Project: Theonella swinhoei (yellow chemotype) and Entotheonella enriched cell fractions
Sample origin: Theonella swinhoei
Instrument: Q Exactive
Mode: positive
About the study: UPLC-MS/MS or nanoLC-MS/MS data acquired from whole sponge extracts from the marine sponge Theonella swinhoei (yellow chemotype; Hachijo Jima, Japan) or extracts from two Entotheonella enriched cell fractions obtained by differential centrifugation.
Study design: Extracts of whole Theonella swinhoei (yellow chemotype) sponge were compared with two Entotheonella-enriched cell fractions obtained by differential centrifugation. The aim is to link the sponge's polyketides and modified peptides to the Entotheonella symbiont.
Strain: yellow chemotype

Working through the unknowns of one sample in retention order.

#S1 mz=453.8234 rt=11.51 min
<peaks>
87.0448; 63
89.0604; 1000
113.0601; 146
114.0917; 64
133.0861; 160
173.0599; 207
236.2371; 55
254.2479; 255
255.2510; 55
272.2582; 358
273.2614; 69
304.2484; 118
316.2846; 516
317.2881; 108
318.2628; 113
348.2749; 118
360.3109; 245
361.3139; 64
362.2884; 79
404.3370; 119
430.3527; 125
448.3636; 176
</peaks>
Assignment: Fragments with one fitting formula: 113.0601 C6H9O2+, 89.0604 C4H9O2+, 87.0448 C4H7O2+. Commonly read as 89.0604 (polyethylene glycol unit), though other structures fit. No confident formula. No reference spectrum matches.

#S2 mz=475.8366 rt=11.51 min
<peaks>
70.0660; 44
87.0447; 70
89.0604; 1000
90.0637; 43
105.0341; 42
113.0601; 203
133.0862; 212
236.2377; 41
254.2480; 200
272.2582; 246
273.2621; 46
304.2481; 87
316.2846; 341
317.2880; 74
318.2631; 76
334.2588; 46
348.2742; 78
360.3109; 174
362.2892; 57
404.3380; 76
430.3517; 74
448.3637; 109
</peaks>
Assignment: Fragments with one fitting formula: 113.0601 C6H9O2+, 89.0604 C4H9O2+, 87.0447 C4H7O2+. Commonly read as 89.0604 (polyethylene glycol unit), though other structures fit. No confident formula. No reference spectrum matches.

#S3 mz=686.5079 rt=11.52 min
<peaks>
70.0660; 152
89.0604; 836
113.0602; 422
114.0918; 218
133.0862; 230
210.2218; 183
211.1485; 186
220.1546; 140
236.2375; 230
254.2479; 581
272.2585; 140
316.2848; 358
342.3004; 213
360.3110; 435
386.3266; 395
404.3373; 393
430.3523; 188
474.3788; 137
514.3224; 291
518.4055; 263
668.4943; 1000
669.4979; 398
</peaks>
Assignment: Fragments with one fitting formula: 114.0918 C6H12NO+, 113.0602 C6H9O2+, 89.0604 C4H9O2+, 70.0660 C4H8N+. Commonly read as 89.0604 (polyethylene glycol unit), 70.0660 (proline immonium), though other structures fit. No confident formula. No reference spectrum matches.

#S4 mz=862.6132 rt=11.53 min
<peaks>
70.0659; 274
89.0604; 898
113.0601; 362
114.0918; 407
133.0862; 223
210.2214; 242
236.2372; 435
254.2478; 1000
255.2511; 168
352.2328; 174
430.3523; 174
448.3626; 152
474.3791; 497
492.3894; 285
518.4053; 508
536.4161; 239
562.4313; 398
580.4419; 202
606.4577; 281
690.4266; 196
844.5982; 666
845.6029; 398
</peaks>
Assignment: Fragments with one fitting formula: 114.0918 C6H12NO+, 113.0601 C6H9O2+, 89.0604 C4H9O2+, 70.0659 C4H8N+. Commonly read as 89.0604 (polyethylene glycol unit), 70.0659 (proline immonium), though other structures fit. No confident formula. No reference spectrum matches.

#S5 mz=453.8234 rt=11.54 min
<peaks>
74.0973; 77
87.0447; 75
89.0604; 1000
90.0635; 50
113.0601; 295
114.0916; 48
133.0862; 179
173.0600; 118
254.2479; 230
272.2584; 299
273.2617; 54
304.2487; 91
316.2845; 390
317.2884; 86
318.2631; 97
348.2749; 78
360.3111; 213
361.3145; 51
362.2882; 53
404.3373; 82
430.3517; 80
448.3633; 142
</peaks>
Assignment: Fragments with one fitting formula: 113.0601 C6H9O2+, 89.0604 C4H9O2+, 87.0447 C4H7O2+, 74.0973 C4H12N+. Commonly read as 89.0604 (polyethylene glycol unit), though other structures fit. No confident formula. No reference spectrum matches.

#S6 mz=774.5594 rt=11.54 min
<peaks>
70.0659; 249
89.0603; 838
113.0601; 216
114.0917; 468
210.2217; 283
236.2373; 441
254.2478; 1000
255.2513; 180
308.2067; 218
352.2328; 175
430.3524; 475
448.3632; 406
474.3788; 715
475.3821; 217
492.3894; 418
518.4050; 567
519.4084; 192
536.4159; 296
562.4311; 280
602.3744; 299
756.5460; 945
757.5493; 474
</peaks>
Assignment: Fragments with one fitting formula: 114.0917 C6H12NO+, 113.0601 C6H9O2+, 89.0603 C4H9O2+, 70.0659 C4H8N+. Commonly read as 89.0603 (polyethylene glycol unit), 70.0659 (proline immonium), though other structures fit. No confident formula. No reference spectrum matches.

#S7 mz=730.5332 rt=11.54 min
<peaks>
70.0659; 188
89.0604; 607 C4H9O2+
113.0602; 167 C6H9O2+
114.0917; 333
210.2218; 252 C14H28N+
236.2373; 350 C16H30N+
254.2479; 772 C16H32NO+
264.1806; 213 C12H26NO5+
386.3264; 255 C22H44NO4+
404.3371; 310 C22H46NO5+
430.3527; 770
431.3560; 227
448.3630; 533 C24H50NO6+
449.3668; 155
474.3789; 307
492.3893; 245 C26H54NO7+
518.4052; 540
519.4088; 184
536.4157; 249 C28H58NO8+ (loss of C8H18O5)
558.3485; 307 C25H52NO12+ (loss of C11H24O)
712.5201; 1000 C36H74NO12+ (loss of H2O)
713.5234; 475
</peaks>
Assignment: Ion formula probably C36H76NO13+. This spectrum alone may not be enough to confirm it. (p = 0.56)

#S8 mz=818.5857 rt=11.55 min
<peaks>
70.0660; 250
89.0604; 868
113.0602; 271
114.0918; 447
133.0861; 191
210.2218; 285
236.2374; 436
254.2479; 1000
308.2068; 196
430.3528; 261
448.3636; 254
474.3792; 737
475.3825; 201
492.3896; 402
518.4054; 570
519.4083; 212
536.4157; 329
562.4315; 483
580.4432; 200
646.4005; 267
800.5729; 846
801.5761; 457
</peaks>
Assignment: Fragments with one fitting formula: 114.0918 C6H12NO+, 113.0602 C6H9O2+, 89.0604 C4H9O2+, 70.0660 C4H8N+. Commonly read as 89.0604 (polyethylene glycol unit), 70.0660 (proline immonium), though other structures fit. No confident formula. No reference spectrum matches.

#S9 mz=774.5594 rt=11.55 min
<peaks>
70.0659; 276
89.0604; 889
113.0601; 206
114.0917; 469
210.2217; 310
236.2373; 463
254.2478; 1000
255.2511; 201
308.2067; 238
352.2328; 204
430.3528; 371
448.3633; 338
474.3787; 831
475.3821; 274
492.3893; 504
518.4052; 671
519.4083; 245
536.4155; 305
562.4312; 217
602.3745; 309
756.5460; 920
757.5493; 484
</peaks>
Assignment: Fragments with one fitting formula: 114.0917 C6H12NO+, 113.0601 C6H9O2+, 89.0604 C4H9O2+, 70.0659 C4H8N+. Commonly read as 89.0604 (polyethylene glycol unit), 70.0659 (proline immonium), though other structures fit. No confident formula. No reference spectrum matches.

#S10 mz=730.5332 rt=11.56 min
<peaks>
70.0659; 223
89.0604; 730 C4H9O2+
113.0602; 199 C6H9O2+
114.0917; 406
210.2218; 265 C14H28N+
236.2373; 417 C16H30N+
254.2478; 884 C16H32NO+
255.2512; 188
264.1805; 208 C12H26NO5+
386.3262; 210 C22H44NO4+
404.3369; 260 C22H46NO5+
430.3527; 731
431.3560; 219
448.3632; 538 C24H50NO6+
474.3788; 613
475.3823; 210
492.3893; 385 C26H54NO7+
518.4053; 497
536.4160; 213 C28H58NO8+ (loss of C8H18O5)
558.3483; 300 C25H52NO12+ (loss of C11H24O)
712.5200; 1000 C36H74NO12+ (loss of H2O)
713.5236; 498
</peaks>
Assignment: Ion formula probably C36H76NO13+. This spectrum alone may not be enough to confirm it. (p = 0.50)

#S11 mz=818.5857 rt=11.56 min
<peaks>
70.0660; 265
89.0604; 1000 C4H9O2+
113.0601; 322 C6H9O2+
114.0918; 456
133.0862; 226
210.2217; 270 C14H28N+
236.2372; 455 C16H30N+
254.2478; 913 C16H32NO+
430.3528; 181 C24H48NO5+
448.3632; 214 C24H50NO6+
474.3787; 651
475.3821; 230
492.3894; 420 C26H54NO7+
518.4053; 506
519.4070; 188
536.4156; 304 C28H58NO8+
562.4315; 448
563.4348; 203
580.4407; 207
646.3998; 248 C29H60NO14+ (loss of C11H24O)
800.5724; 772 C40H82NO14+ (loss of H2O)
801.5758; 427
</peaks>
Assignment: Ion formula probably C40H84NO15+. This spectrum alone may not be enough to confirm it. (p = 0.51)

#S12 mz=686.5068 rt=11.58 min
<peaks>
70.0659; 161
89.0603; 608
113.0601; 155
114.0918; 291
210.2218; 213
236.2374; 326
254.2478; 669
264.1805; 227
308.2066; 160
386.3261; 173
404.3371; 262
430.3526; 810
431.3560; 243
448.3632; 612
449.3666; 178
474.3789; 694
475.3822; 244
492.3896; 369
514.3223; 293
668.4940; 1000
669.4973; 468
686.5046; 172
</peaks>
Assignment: Fragments with one fitting formula: 114.0918 C6H12NO+, 113.0601 C6H9O2+, 89.0603 C4H9O2+, 70.0659 C4H8N+. Commonly read as 89.0603 (polyethylene glycol unit), 70.0659 (proline immonium), though other structures fit. No confident formula. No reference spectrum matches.

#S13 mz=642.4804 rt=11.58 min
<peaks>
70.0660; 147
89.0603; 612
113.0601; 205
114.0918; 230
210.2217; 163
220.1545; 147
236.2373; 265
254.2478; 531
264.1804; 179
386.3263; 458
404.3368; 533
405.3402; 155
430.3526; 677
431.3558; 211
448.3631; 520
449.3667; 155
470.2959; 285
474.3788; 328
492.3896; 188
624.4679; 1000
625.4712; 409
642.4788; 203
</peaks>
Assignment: Fragments with one fitting formula: 114.0918 C6H12NO+, 113.0601 C6H9O2+, 89.0603 C4H9O2+, 70.0660 C4H8N+. Commonly read as 89.0603 (polyethylene glycol unit), though other structures fit. No confident formula. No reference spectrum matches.

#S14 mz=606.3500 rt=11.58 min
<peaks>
87.0447; 12
89.0603; 121 C4H9O2+
105.0339; 276 C7H5O+
106.0372; 21
113.0601; 32
133.0860; 81
175.0754; 1000 C11H11O2+
176.0786; 131
177.1122; 12
219.1016; 315 C13H15O3+
220.1049; 48
</peaks>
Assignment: Ion formula probably C29H52NO12+. (p = 0.53)

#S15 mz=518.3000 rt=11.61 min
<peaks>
89.0603; 93 C4H9O2+
105.0339; 204 C7H5O+
106.0372; 16
113.0600; 17
133.0860; 46
175.0754; 1000 C11H11O2+
176.0786; 124
219.1015; 245 C13H15O3+
220.1048; 36
316.2838; 10
360.3105; 11
</peaks>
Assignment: Ion formula probably C25H44NO10+. (p = 0.53)

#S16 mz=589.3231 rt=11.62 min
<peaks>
73.0291; 24
87.0447; 19
89.0603; 180 C4H9O2+
105.0339; 680 C7H5O+
106.0372; 49
113.0600; 28
131.0856; 10
133.0861; 59
147.0804; 16
175.0754; 1000 C11H11O2+
176.0787; 126
219.1015; 399 C13H15O3+
220.1048; 63
</peaks>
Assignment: Ion formula probably C29H49O12+. This spectrum alone may not be enough to confirm it. (p = 0.58)

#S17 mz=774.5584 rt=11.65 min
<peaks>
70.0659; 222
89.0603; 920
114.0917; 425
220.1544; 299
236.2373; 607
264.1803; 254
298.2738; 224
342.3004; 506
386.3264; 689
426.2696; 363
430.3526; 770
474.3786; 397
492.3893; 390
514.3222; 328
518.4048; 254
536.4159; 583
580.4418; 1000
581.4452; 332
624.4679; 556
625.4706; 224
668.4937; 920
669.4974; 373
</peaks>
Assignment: Fragments with one fitting formula: 114.0917 C6H12NO+, 89.0603 C4H9O2+, 70.0659 C4H8N+. Commonly read as 89.0603 (polyethylene glycol unit), 70.0659 (proline immonium), though other structures fit. No confident formula. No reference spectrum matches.

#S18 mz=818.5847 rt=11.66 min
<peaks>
70.0660; 277
89.0604; 990 C4H9O2+
114.0917; 542
220.1544; 352 C10H22NO4+
236.2373; 758 C16H30N+
298.2740; 290 C18H36NO2+
342.3002; 311 C20H40NO3+
386.3265; 934 C22H44NO4+
426.2694; 266 C19H40NO9+
430.3527; 853 C24H48NO5+
470.2959; 343 C21H44NO10+
474.3791; 625
518.4050; 312
536.4162; 495 C28H58NO8+
580.4420; 872 C30H62NO9+
581.4458; 305
624.4680; 1000 C32H66NO10+ (loss of C8H18O5)
625.4715; 398
668.4938; 777 C34H70NO11+ (loss of C6H14O4)
669.4971; 329
712.5198; 634 C36H74NO12+ (loss of C4H10O3)
713.5233; 280
</peaks>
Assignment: Ion formula probably C40H84NO15+. This spectrum alone may not be enough to confirm it. (p = 0.50)

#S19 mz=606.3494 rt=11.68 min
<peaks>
73.0292; 13
87.0447; 12
89.0603; 116 C4H9O2+
105.0339; 402 C7H5O+
106.0372; 33
113.0601; 27
133.0861; 47
175.0755; 1000 C11H11O2+
176.0787; 131
219.1016; 311 C13H15O3+
220.1049; 45
</peaks>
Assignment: Ion formula probably C29H52NO12+. (p = 0.53)

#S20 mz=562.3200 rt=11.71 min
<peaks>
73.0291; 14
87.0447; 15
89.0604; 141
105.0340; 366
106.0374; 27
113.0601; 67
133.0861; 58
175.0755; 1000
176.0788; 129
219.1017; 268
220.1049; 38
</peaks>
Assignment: Fragments with one fitting formula: 113.0601 C6H9O2+, 89.0604 C4H9O2+. No confident formula. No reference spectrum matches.

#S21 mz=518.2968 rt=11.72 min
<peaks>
73.0292; 12
87.0447; 10
89.0604; 111 C4H9O2+
105.0340; 338 C7H5O+
106.0374; 22
113.0602; 43 C6H9O2+
133.0861; 45
175.0756; 1000 C11H11O2+
176.0788; 130
219.1017; 244 C13H15O3+
220.1050; 36
</peaks>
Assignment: Ion formula probably C25H44NO10+. (p = 0.53)

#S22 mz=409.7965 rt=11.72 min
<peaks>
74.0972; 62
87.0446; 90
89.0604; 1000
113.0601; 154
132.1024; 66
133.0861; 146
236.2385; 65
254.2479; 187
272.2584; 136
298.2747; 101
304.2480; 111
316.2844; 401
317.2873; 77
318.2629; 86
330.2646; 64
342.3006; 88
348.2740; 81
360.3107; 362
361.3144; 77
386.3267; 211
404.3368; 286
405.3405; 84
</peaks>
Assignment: Fragments with one fitting formula: 132.1024 C6H14NO2+, 113.0601 C6H9O2+, 89.0604 C4H9O2+, 87.0446 C4H7O2+, 74.0972 C4H12N+. Commonly read as 89.0604 (polyethylene glycol unit), though other structures fit. No confident formula. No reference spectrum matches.
